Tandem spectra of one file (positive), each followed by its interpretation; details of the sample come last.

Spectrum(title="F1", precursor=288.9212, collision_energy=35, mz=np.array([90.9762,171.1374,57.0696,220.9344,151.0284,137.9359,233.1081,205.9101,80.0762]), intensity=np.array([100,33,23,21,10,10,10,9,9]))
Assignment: Formula: undetermined. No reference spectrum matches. Retention time: 9.4 min.

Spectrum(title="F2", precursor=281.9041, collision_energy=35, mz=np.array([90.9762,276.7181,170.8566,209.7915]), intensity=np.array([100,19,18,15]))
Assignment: Reads as inorganic or metal-containing ion. Retention time: 9.4 min.

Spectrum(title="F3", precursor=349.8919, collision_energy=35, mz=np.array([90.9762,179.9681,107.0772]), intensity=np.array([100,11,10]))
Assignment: Reads as inorganic or metal-containing ion. This scan alone may not settle the call. Retention time: 9.4 min.

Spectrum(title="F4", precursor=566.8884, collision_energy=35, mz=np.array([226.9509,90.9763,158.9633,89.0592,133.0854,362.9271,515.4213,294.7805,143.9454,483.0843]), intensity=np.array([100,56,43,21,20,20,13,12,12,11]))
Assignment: Reads as inorganic or metal-containing ion. The spectrum may be mixed. Retention time: 9.4 min.

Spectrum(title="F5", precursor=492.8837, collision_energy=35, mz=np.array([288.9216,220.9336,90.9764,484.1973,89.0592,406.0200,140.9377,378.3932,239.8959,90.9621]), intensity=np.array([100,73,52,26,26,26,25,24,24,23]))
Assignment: Reads as inorganic or metal-containing ion. Retention time: 9.4 min.

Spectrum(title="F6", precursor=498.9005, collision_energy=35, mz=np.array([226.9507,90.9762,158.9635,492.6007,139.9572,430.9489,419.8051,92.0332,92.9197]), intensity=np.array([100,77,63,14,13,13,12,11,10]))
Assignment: Reads as salt cluster ion (C7H3O10F6Na6+). Retention time: 9.4 min.

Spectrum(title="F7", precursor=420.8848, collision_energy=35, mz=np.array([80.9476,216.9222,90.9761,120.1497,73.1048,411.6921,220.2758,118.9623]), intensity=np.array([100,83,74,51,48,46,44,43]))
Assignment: Reads as inorganic or metal-containing ion. Retention time: 9.4 min.

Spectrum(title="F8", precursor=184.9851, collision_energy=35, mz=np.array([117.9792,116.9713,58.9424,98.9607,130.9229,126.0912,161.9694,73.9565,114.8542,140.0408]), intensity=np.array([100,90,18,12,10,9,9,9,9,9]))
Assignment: Reads as inorganic or metal-containing ion. Retention time: 9.4 min.

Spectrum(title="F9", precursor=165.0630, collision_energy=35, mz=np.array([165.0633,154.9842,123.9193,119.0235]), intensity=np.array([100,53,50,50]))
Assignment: Ion formula probably C6H10N2NaO2+. This scan alone may not settle the call. The spectrum may be mixed. Retention time: 9.4 min.

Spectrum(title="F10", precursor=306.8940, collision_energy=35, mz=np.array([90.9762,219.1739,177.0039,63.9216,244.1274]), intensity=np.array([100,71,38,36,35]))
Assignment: Reads as inorganic or metal-containing ion. This scan alone may not settle the call. Retention time: 9.4 min.

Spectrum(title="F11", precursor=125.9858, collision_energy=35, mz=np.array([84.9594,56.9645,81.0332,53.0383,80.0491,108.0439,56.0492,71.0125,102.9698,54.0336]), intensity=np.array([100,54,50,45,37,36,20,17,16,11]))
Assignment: Formula: undetermined. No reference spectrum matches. The spectrum may be mixed. Retention time: 9.4 min.

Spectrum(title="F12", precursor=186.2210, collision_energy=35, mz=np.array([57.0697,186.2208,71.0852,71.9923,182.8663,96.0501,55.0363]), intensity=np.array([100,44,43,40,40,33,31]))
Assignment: Composition C12H28N+; not identified further. Retention time: 9.4 min.

Spectrum(title="F13", precursor=126.0547, collision_energy=35, mz=np.array([126.0545,84.9593,81.0331,56.9645,108.0440,80.0491,53.0383,71.0125,56.0492,102.9700]), intensity=np.array([100,21,11,10,9,9,8,7,6,5]), label=["C6H8NO2+ (precursor)","","C5H5O+ (CH3NO lost)","","C6H6NO+ (H2O lost)","C5H6N+ (CH2O2 lost)","C4H5+ (C2H3NO2 lost)","C3H3O2+ (C3H5N lost)","C3H6N+ (C3H2O2 lost)",""])
Assignment: Likely formula C6H7NO2 ([M+H]+, ion C6H8NO2+). Retention time: 9.4 min.
Structure candidates for C6H7NO2 [M+H]+, most likely first: 7-methyl-4H-1,4-oxazepin-5-one, CC1=CC(=O)NC=CO1 9%; 2-methyl-4H-1,4-oxazepin-5-one, CC1=CNC(=O)C=CO1 6%; Cc1occc(=O)c1N (in silico) 4%; 2-methyl-1,4-oxazepin-6-ol, CC1=CN=CC(O)=CO1 3%; Cc1c(N)occc1=O (in silico) 3%; not listed 75%

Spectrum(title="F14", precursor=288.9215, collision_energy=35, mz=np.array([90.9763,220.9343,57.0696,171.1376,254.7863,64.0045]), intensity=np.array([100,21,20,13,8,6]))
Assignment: Formula: undetermined. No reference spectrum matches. Retention time: 9.4 min.

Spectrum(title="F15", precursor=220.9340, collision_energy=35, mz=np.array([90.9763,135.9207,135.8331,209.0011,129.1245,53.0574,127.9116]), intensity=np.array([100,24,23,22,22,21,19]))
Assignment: Reads as inorganic or metal-containing ion. Retention time: 9.4 min.

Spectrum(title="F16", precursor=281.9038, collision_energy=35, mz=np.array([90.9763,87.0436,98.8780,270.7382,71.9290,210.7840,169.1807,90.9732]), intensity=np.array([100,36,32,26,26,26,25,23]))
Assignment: Reads as inorganic or metal-containing ion. Retention time: 9.4 min.

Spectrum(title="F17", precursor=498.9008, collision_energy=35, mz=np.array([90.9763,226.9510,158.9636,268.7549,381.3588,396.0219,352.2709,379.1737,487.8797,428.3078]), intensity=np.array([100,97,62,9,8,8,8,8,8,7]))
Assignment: Reads as salt cluster ion (C7H3O10F6Na6+). Retention time: 9.4 min.

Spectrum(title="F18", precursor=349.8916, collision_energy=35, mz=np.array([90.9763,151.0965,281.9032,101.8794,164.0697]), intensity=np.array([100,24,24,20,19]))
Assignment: Reads as inorganic or metal-containing ion. Retention time: 9.4 min.

Spectrum(title="F19", precursor=127.0862, collision_energy=35, mz=np.array([85.0757,70.0649,116.8373]), intensity=np.array([100,47,15]), label=["C4H9N2+ (C2H2O lost)","C4H8N+ (C2H3NO lost)",""])
Assignment: Likely formula C6H10N2O ([M+H]+, ion C6H11N2O+). Retention time: 9.4 min.

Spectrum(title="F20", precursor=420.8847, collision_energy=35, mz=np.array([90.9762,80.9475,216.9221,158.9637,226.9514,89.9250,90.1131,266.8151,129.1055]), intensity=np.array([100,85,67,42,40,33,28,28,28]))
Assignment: Reads as inorganic or metal-containing ion. Retention time: 9.4 min.

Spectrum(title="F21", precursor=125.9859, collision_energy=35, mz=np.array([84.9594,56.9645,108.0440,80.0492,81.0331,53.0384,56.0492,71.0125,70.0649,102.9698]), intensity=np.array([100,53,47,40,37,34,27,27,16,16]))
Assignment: Formula: undetermined. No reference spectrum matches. The spectrum may be mixed. Retention time: 9.4 min.

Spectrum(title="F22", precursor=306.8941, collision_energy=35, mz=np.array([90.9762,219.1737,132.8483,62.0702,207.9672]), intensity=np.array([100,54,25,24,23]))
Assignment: Reads as inorganic or metal-containing ion. Retention time: 9.4 min.

Spectrum(title="F23", precursor=126.0547, collision_energy=35, mz=np.array([126.0546,84.9594,80.0492,81.0332,108.0440,56.9645,53.0383,71.0124,56.0493,102.9698]), intensity=np.array([100,22,14,12,12,11,10,7,7,5]), label=["C6H8NO2+ (precursor)","","C5H6N+ (CH2O2 lost)","C5H5O+ (CH3NO lost)","C6H6NO+ (H2O lost)","","C4H5+ (C2H3NO2 lost)","C3H3O2+ (C3H5N lost)","C3H6N+ (C3H2O2 lost)",""])
Assignment: Likely formula C6H7NO2 ([M+H]+, ion C6H8NO2+). Retention time: 9.4 min.
Structure candidates for C6H7NO2 [M+H]+, most likely first: 2-methyl-4H-1,4-oxazepin-5-one, CC1=CNC(=O)C=CO1 5%; 5-hydroxy-2-methyl-3H-pyridin-4-one, CC1=NC=C(O)C(=O)C1 4%; 5-hydroxy-6-methyl-3H-pyridin-4-one, CC1=C(O)C(=O)CC=N1 3%; not listed 88%

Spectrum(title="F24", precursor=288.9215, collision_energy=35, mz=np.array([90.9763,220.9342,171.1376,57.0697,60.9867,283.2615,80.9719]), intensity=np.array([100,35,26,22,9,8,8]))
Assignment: Formula: undetermined. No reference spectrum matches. Retention time: 9.5 min.

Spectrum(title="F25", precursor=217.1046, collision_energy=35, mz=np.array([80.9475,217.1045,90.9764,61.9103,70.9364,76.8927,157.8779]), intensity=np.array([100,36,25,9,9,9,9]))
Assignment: Reads as inorganic or metal-containing ion. This scan alone may not settle the call. The spectrum may be mixed. Retention time: 9.5 min.

Spectrum(title="F26", precursor=283.1259, collision_energy=35, mz=np.array([152.0314,283.1257,121.0644,89.0595,120.1327,154.0837,226.1164,61.0824,133.0851,235.1685]), intensity=np.array([100,72,58,55,43,42,40,40,38,36]), label=["C5H7NNaO3+","C11H20N2NaO5+ (precursor)","C8H9O+","C4H9O2+","","C6H13NNaO2+","","","C6H13O3+",""])
Assignment: Ion formula probably C11H20N2NaO5+. The spectrum may be mixed. Retention time: 9.5 min.
Structure candidates for C11H20N2O5 [M+Na]+, most likely first: gamma-Glutamylleucine, CC(C)CC(NC(=O)CCC(N)C(=O)O)C(=O)O 6%; CCOC(=O)CCCNC(=O)CCC(N)C(=O)O (in silico) 5%; Glu-Leu, CC(C)CC(NC(=O)C(N)CCC(=O)O)C(=O)O 4%; not listed 85%

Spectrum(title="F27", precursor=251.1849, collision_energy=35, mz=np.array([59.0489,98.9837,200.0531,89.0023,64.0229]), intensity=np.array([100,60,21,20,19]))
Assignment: Ion formula probably C12H27O5+. Retention time: 9.5 min.

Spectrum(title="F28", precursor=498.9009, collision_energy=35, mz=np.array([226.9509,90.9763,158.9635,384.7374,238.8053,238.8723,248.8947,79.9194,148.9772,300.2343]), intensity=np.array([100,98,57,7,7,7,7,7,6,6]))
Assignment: Reads as salt cluster ion (C7H3O10F6Na6+). Retention time: 9.5 min.

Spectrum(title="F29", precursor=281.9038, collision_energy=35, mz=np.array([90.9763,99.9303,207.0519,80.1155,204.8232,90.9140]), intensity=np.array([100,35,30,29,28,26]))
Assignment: Reads as inorganic or metal-containing ion. Retention time: 9.5 min.

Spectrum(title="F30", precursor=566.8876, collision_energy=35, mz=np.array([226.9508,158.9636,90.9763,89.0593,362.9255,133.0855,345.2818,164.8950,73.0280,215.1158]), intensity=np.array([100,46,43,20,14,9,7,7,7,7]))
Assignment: Reads as inorganic or metal-containing ion. Retention time: 9.5 min.

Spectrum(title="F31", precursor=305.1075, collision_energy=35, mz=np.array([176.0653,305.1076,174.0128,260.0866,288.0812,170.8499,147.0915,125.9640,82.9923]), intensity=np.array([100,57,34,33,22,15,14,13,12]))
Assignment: Precursor loses NH3 to 288.0812, CH3NO to 260.0866, C5H7NO3 to 176.0653. Formula candidates: C12H22N2O3PS+ (82% of fragment height). The first would be C12H21N2O3PS as [M+H]+. Assuming C12H22N2O3PS+: peaks explained: 288.0812 C12H19NO3PS+, 147.0915 C9H11N2+. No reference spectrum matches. Retention time: 9.5 min.

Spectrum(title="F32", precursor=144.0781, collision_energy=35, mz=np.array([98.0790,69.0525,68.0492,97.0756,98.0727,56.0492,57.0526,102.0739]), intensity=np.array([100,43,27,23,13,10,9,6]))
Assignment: Formula: undetermined. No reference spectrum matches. The spectrum may be mixed. Retention time: 9.5 min.

Spectrum(title="F33", precursor=126.0546, collision_energy=35, mz=np.array([126.0545,84.9593,56.9645,81.0332,80.0491,108.0440,53.0383,56.0493,71.0123,54.0337]), intensity=np.array([100,21,13,12,11,11,11,6,5,4]), label=["C6H8NO2+ (precursor)","","","C5H5O+ (CH3NO lost)","C5H6N+ (CH2O2 lost)","C6H6NO+ (H2O lost)","C4H5+ (C2H3NO2 lost)","C3H6N+ (C3H2O2 lost)","C3H3O2+ (C3H5N lost)","C3H4N+ (C3H4O2 lost)"])
Assignment: Likely formula C6H7NO2 ([M+H]+, ion C6H8NO2+). Retention time: 9.5 min.
Structure candidates for C6H7NO2 [M+H]+, most likely first: 7-methyl-4H-1,4-oxazepin-5-one, CC1=CC(=O)NC=CO1 9%; 2-methyl-4H-1,4-oxazepin-5-one, CC1=CNC(=O)C=CO1 6%; Cc1occc(=O)c1N (in silico) 4%; 2-methyl-1,4-oxazepin-6-ol, CC1=CN=CC(O)=CO1 3%; Cc1c(N)occc1=O (in silico) 3%; not listed 75%

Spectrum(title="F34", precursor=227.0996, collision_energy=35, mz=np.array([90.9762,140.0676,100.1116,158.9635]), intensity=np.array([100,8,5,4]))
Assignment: Composition C8H16N2NaO4+; not identified further. This ion alone may not settle the call. Much of the strong signal is not assigned to this ion. The spectrum may be mixed. Retention time: 9.5 min.

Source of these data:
Organism or sample type: Homo sapiens
MS platform: Obitrap ID-X Tribrid
Sample metadata: clinical group: deceased body donor; decomposition stage: Skeletonised; method: HILIC, positive ESI, metabolomics; material: tibial bone; time: 219 days post-mortem
Project: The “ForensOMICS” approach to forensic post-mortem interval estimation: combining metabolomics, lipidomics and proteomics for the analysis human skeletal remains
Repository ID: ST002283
